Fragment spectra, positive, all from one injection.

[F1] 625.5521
115.0862:29 (C5H11N2O+)
116.0705:6 (C5H10NO2+)
116.0936:2
133.0929:3
351.3033:4
352.2922:3
354.3724:5 (C23H48NO+)
365.3148:12 (C22H41N2O2+)
366.3064:3
369.3170:4
372.3924:2
383.3246:6 (C22H43N2O3+)
458.3319:3
606.6141:8
607.5389:5 (C37H71N2O4+ loss of H2O)
622.0346:17
623.0222:4
625.5507:100 (C37H73N2O5+ precursor)
ID: Likely formula C37H72N2O5 ([M+H]+, ion C37H73N2O5+). Class: Carboxylic acids and derivatives. Eluted at 7.9 min.
Possible structures for C37H72N2O5 [M+H]+ (probability): 19% Ornithine-containing lipid, CC(C)CCCCCCCCCCCC(=O)OC(CCCCCCCCCCCC(C)C)CC(=O)NC(CCCN)C(=O)O | 13% CCCCCCCCCCCCCCCC(=O)OC(CCCCCCCC)CCCCCCC(=O)NC(CCCN)C(=O)O | 8% CCCCCCCCCCCCCCCC(=O)OC(CCCCCCCCCCCCC)CC(=O)NC(CCCN)C(=O)O | 5% NAOrn 15:0/17:0, CCCCCCCCCCCCCCC(=O)OC(CCCCCCCC)CCCCCCCC(=O)NC(CCCN)C(=O)O | 55% none of these

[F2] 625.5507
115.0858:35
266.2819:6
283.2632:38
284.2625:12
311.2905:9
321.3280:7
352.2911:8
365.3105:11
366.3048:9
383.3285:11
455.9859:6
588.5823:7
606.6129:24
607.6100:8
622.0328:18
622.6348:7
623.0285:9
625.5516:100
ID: Best ion formula, uncertain: C37H73N2O5+. Eluted at 8.5 min.

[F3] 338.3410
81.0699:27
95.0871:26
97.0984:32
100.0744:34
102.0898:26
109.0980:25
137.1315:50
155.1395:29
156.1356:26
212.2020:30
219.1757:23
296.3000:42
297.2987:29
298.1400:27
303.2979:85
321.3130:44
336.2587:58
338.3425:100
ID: Best ion formula, uncertain: C22H44NO+. Much of the strong signal is not assigned to this ion. Eluted at 8.1 min.

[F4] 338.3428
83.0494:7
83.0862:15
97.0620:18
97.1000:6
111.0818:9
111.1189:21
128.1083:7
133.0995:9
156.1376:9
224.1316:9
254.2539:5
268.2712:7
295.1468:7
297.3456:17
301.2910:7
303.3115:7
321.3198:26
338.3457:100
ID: Not annotated. Eluted at 8.4 min.

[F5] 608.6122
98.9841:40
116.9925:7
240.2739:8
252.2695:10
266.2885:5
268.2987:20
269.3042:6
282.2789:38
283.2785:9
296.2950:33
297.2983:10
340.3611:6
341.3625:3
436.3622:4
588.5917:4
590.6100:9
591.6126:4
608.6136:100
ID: Unassigned. Eluted at 8.3 min.

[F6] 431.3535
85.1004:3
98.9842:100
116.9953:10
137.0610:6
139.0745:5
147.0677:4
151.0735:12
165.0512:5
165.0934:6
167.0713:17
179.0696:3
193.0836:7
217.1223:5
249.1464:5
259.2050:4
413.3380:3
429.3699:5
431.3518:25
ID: Best ion formula, uncertain: C28H47O3+. This scan alone may not settle the call. Much of the strong signal is not assigned to this ion. Eluted at 8.1 min.

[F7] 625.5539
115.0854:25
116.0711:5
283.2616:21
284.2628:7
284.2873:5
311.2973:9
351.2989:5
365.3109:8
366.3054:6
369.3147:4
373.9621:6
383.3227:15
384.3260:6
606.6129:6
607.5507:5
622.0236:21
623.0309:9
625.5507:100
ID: Best ion formula, uncertain: C37H73N2O5+. This scan alone may not settle the call. Eluted at 8.4 min.

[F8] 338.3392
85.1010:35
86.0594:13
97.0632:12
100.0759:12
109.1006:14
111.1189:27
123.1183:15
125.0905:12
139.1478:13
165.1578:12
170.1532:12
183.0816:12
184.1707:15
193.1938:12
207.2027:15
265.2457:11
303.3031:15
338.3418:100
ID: Best ion formula, uncertain: C22H44NO+. This scan alone may not settle the call. Eluted at 7.9 min.

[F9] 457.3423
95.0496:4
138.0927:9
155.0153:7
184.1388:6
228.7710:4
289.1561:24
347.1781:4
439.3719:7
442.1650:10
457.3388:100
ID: Best ion formula, uncertain: C24H51NaO4P+. This ion alone may not settle the call. Eluted at 7.7 min.

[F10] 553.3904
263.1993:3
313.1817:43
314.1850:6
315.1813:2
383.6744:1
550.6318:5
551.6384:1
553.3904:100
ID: Best ion formula, uncertain: C30H58NaO5S+. Eluted at 8.0 min.
Possible structures for C30H58O5S [M+Na]+ (probability): 35% Didodecyl 3,3'-sulphinylbispropionate, CCCCCCCCCCCCOC(=O)CC[S+]([O-])CCC(=O)OCCCCCCCCCCCC | 65% none of these

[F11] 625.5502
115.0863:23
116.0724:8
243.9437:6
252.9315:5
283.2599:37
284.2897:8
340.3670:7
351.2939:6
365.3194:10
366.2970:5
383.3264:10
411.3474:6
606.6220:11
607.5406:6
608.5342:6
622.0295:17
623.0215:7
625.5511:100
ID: Best ion formula, uncertain: C37H73N2O5+. Eluted at 8.5 min.

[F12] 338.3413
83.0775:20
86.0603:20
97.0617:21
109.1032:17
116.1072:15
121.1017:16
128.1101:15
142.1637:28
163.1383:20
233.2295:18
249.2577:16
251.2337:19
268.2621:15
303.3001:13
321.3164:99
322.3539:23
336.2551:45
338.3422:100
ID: Best ion formula, uncertain: C22H44NO+. Eluted at 8.1 min.

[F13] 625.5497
115.0860:31 (C5H11N2O+)
251.2360:3 (C17H31O+)
252.2404:4
270.2878:4
289.9444:4
351.3064:4
365.3154:10 (C22H41N2O2+)
366.3137:6
369.3113:6 (C21H41N2O3+)
383.3269:17 (C22H43N2O3+)
384.3333:4
397.3424:4 (C23H45N2O3+)
606.6104:7
607.5457:8
607.6176:3
622.0274:25
623.0425:6
625.5526:100 (C37H73N2O5+ precursor)
ID: Likely formula C37H72N2O5 ([M+H]+, ion C37H73N2O5+). Eluted at 7.9 min.
Possible structures for C37H72N2O5 [M+H]+ (probability): 18% Ornithine-containing lipid, CC(C)CCCCCCCCCCCC(=O)OC(CCCCCCCCCCCC(C)C)CC(=O)NC(CCCN)C(=O)O | 8% CCCCCCCCCCCCCCCC(=O)OC(CCCCCCCC)CCCCCCC(=O)NC(CCCN)C(=O)O | 5% CCCCCCCCCCCCCCCC(=O)OC(CCCCCCCCCCCCC)CC(=O)NC(CCCN)C(=O)O | 4% CCCCCCCCCCCCCC(=O)OC(CCCCCCCCC)CCCCCCCC(=O)NC(CCCN)C(=O)O | 4% NAOrn 15:0/17:0, CCCCCCCCCCCCCCC(=O)OC(CCCCCCCC)CCCCCCCC(=O)NC(CCCN)C(=O)O | 61% none of these

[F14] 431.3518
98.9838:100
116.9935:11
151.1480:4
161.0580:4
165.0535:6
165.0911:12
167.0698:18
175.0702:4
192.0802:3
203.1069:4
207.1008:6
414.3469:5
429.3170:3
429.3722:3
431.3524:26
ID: Best ion formula, uncertain: C28H47O3+. This scan alone may not settle the call. Much of the strong signal is not assigned to this ion. Eluted at 8.2 min.

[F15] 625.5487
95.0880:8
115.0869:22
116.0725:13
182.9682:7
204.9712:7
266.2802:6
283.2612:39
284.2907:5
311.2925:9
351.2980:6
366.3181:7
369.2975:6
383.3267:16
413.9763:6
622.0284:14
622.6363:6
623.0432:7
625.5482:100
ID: Best ion formula, uncertain: C37H73N2O5+. This scan alone may not settle the call. Eluted at 8.5 min.

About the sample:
Instrument: maXis
Study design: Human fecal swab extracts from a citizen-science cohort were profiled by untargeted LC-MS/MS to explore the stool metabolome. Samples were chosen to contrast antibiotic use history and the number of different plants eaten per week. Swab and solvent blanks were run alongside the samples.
Run type: blank
Dataset: AMG 500 09202016
Repository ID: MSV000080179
